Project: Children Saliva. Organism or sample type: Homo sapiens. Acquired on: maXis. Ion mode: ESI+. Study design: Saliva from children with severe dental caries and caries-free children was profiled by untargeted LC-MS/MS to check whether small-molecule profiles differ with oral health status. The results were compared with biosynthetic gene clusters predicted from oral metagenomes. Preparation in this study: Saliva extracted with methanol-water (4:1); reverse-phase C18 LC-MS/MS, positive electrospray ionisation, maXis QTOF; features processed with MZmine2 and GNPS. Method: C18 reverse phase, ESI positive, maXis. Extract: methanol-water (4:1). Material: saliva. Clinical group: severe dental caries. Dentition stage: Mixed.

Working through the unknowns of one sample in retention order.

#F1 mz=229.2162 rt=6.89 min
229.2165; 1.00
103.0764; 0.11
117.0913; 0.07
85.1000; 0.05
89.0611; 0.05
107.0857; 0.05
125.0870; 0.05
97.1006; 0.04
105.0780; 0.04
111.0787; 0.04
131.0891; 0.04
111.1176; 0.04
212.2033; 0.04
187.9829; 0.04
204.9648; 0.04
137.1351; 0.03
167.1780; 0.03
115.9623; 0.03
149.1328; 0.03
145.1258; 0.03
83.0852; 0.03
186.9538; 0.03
The ion is C14H29O2+.

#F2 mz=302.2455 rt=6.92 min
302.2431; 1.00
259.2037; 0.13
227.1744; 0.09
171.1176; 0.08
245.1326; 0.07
Ion formula probably C18H33NNaO+. This ion alone may not settle the call.

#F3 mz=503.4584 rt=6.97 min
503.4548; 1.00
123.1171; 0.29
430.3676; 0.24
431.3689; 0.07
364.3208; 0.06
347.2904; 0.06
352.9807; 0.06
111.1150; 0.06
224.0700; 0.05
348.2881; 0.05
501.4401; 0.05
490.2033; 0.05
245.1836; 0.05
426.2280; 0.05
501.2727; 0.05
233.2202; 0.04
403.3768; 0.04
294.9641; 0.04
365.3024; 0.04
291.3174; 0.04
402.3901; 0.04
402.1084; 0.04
Low-mass fragments fit 123.1171 C9H15+.

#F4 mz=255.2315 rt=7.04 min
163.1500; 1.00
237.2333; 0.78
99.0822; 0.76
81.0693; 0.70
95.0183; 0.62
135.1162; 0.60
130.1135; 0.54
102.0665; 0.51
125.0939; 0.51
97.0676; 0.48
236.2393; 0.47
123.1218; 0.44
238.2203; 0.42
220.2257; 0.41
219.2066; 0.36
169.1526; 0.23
The ion is C16H31O2+. This scan alone may not settle the call. Much of the strong signal is not assigned to this ion.

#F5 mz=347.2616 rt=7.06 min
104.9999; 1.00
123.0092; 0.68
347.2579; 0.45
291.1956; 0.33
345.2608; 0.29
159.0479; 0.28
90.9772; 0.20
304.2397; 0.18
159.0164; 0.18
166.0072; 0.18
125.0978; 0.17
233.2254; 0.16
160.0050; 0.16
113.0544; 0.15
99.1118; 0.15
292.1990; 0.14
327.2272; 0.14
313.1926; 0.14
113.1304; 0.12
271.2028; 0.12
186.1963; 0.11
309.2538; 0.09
Ion formula probably C19H39O3S+. This scan alone may not settle the call. Much of the strong signal is not assigned to this ion.

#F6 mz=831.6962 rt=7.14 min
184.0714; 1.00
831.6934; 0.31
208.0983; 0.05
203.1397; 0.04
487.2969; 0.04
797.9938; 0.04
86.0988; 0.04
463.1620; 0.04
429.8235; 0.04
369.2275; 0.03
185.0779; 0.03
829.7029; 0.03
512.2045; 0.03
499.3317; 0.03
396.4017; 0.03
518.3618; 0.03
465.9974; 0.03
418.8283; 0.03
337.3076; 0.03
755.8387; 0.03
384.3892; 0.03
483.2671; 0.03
Ion formula probably C47H96N2O7P+.

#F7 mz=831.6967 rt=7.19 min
184.0728; 1.00 (C5H15NO4P+)
831.6852; 0.52 (precursor)
829.6742; 0.13
828.7114; 0.07
127.0034; 0.05 (C5H3O4+)
455.0201; 0.05
104.1088; 0.05
354.2675; 0.05
552.2202; 0.05
574.9611; 0.05
247.1308; 0.05
518.8159; 0.05
497.7855; 0.05
315.1838; 0.05
395.2802; 0.04
732.2255; 0.04
553.3085; 0.04
222.8569; 0.04
339.2038; 0.04 (C14H32N2O5P+)
511.8265; 0.04
724.9499; 0.04
730.3354; 0.04
Probably SM 42:1;O3, C47H95N2O7P, as [M+H]+. Estimated probability 0.74.

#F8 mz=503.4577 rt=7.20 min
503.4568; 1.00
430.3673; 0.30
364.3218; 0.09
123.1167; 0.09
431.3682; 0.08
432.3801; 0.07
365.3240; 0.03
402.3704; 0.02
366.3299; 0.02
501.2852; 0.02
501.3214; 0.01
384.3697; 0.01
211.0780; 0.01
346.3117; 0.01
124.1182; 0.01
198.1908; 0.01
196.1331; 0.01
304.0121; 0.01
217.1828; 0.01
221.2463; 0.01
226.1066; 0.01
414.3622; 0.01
Formula candidates: C32H59N2O2+ (51% of fragment height). The first would be C32H58N2O2 as [M+H]+. Under C32H59N2O2+: fragment formulas: 430.3673 C28H48NO2+, 402.3704 C27H48NO+, 364.3218 C23H42NO2+, 123.1167 C9H15+.

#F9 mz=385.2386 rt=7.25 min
385.2382; 1.00 (precursor)
329.1738; 0.35 (C20H25O4+ (C4H8 lost))
330.1835; 0.07 (C20H26O4+•)
383.2300; 0.05
107.0705; 0.05 (C4H11O3+)
231.1317; 0.03
265.0422; 0.03
357.2055; 0.03 (C22H29O4+ (C2H4 lost))
215.8864; 0.02
176.0028; 0.02
214.8993; 0.02
264.2661; 0.02
142.0085; 0.02
319.1704; 0.02 (C22H23O2+ (C2H10O2 lost))
343.1893; 0.02 (C21H27O4+ (C3H6 lost))
365.3542; 0.02
355.1829; 0.02
341.2344; 0.02
343.2527; 0.02
360.1765; 0.02
371.2257; 0.02
327.1509; 0.01
Ion formula probably C24H33O4+. Estimated probability 0.57.
Candidates for C24H32O4 [M+H]+, with the chance of each: 2,9-ditert-butyl-4,7-diethoxyoxepino[2,3-b][1]benzofuran, CCOC1=Cc2c(oc3c(C(C)(C)C)cc(OCC)cc23)OC(C(C)(C)C)=C1, p=10% | not listed, p=90%

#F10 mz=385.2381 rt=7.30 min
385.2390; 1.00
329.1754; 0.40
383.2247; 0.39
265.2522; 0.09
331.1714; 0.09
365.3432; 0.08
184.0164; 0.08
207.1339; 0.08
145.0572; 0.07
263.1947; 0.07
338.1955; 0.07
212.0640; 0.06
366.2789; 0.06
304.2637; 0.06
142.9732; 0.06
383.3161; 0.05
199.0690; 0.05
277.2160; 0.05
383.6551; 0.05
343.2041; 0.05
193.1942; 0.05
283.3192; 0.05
Ion formula probably C24H33O4+.

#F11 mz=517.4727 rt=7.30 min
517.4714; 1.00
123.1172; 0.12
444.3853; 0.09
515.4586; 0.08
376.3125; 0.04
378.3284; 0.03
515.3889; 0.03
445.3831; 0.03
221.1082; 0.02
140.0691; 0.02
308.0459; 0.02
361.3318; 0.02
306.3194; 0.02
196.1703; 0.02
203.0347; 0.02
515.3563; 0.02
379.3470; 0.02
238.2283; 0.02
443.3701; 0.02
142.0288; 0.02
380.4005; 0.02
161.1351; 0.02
Low-mass fragments fit 123.1172 C9H15+. Formula candidates: C33H61N2O2+ (51% of fragment height).

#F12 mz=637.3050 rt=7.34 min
637.3052; 1.00 (precursor)
581.2389; 0.46 (C29H43O8P2+ (C4H8 lost))
337.0228; 0.19 (C11H15O8P2+)
393.0875; 0.12 (C15H23O8P2+)
525.1869; 0.09
582.2429; 0.09
583.2519; 0.04
394.0877; 0.03
526.1769; 0.03
469.1210; 0.03
240.0469; 0.02
175.0158; 0.02
295.1072; 0.02
239.0445; 0.01
413.0510; 0.01
584.2532; 0.01
338.0309; 0.01
339.0360; 0.01
525.2616; 0.01
147.1150; 0.01
273.9138; 0.01
414.0609; 0.01
Ion formula probably C33H51O8P2+. Estimated probability 0.58.
Candidates for C33H50O8P2 [M+H]+, with the chance of each: CC(C)(C)c1ccc(OP2(=O)OCC3(CO2)COP(=O)(Oc2ccc(C(C)(C)C)cc2C(C)(C)C)OC3)c(C(C)(C)C)c1, p=47% | not listed, p=53%

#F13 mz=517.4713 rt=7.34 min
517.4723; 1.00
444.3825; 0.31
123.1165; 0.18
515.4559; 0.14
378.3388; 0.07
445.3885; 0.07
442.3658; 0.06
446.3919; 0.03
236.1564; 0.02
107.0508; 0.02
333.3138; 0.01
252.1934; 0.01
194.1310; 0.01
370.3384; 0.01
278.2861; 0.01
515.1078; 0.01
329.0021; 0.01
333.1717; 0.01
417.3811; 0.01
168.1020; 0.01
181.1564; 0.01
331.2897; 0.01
Low-mass fragments fit 123.1165 C9H15+. Formula candidates: C33H61N2O2+ (65% of fragment height).

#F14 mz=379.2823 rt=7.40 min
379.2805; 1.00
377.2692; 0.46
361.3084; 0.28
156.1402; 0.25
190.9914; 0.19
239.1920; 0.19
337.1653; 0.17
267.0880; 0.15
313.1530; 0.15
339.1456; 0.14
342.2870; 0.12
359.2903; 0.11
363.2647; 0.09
Ion formula probably C21H40NaO4+. This ion alone may not settle the call.

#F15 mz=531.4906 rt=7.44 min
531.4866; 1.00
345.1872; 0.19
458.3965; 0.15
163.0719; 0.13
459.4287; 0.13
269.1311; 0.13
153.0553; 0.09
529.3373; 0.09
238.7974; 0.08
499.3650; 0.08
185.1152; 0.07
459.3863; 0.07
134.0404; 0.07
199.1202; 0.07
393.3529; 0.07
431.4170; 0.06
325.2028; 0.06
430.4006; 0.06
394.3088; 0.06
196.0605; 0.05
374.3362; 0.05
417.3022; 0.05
Ion formula probably C34H63N2O2+. This scan alone may not settle the call.

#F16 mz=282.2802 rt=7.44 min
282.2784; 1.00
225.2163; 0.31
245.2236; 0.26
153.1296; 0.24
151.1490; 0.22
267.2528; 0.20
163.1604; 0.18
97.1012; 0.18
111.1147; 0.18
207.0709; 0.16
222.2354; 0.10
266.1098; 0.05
The ion is C18H36NO+. This scan alone may not settle the call.

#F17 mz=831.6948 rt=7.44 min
184.0723; 1.00 (C5H15NO4P+)
831.6964; 0.40 (precursor)
829.6981; 0.11
185.0744; 0.07
471.2725; 0.04
793.7363; 0.03
655.9975; 0.03
185.0532; 0.03
488.9463; 0.03
140.0126; 0.03
660.8011; 0.03
391.1800; 0.03
166.0634; 0.03
374.7076; 0.03
828.7106; 0.02
548.3141; 0.02
459.3622; 0.02
461.3210; 0.02
509.2261; 0.02
257.2045; 0.02
455.0380; 0.02
713.9418; 0.02
Ion formula probably C47H96N2O7P+. Estimated probability 0.60.

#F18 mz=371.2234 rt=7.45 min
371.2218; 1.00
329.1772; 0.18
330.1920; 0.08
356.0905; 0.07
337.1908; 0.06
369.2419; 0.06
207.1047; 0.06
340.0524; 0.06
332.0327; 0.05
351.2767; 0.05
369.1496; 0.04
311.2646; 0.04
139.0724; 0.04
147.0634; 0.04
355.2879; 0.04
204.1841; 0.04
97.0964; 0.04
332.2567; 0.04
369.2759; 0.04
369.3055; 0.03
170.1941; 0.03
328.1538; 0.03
Ion formula probably C23H31O4+. This scan alone may not settle the call.

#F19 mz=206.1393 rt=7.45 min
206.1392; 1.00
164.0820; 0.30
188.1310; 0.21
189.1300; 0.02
The ion is C9H20NO4+. This scan alone may not settle the call.

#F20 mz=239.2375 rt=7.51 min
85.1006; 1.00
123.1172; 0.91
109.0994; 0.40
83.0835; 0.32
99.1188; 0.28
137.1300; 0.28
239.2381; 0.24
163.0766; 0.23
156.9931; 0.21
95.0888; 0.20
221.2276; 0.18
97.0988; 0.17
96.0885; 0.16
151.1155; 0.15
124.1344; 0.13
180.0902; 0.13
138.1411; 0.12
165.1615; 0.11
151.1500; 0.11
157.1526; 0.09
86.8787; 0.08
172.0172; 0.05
C16H31O+; most likely C16H30O as [M+H]+. No structure assigned. Much of the strong signal is not assigned to this ion.

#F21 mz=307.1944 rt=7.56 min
120.9947; 1.00 (C3H5O3S+ (C12H26O lost))
113.1304; 0.13
139.0069; 0.12 (C3H7O4S+ (C12H24 lost))
291.2621; 0.11
102.9852; 0.10 (C3H3O2S+)
123.0807; 0.08 (C8H11O+ (C7H20O3S lost))
111.1173; 0.07 (C8H15+ (C7H16O4S lost))
266.1856; 0.07
200.0217; 0.06
193.1221; 0.06 (C12H17O2+ (C3H14O2S lost))
169.1946; 0.06 (C12H25+ (C3H6O4S lost))
225.1827; 0.06
209.1501; 0.05
227.2599; 0.05
187.1440; 0.05
103.0403; 0.05
103.9806; 0.05
171.0123; 0.05
141.0871; 0.05
223.0834; 0.05
225.8782; 0.04
305.1587; 0.04
Ion formula probably C15H31O4S+. Estimated probability 0.57.

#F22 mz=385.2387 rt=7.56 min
329.1761; 1.00 (C20H25O4+ (C4H8 lost))
330.1817; 0.18
383.2186; 0.09
383.2549; 0.09
143.0113; 0.05
115.0757; 0.05 (C6H11O2+)
201.0969; 0.04
383.3210; 0.04
367.2761; 0.03
383.2870; 0.03
264.2096; 0.03
185.0625; 0.03
361.2565; 0.03
155.1369; 0.03
255.1591; 0.03
120.9968; 0.03
351.3372; 0.03
383.0489; 0.03
368.2050; 0.03
360.2501; 0.03
95.0822; 0.02
89.0201; 0.02
Ion formula probably C24H33O4+. This scan alone may not settle the call. Estimated probability 0.79.
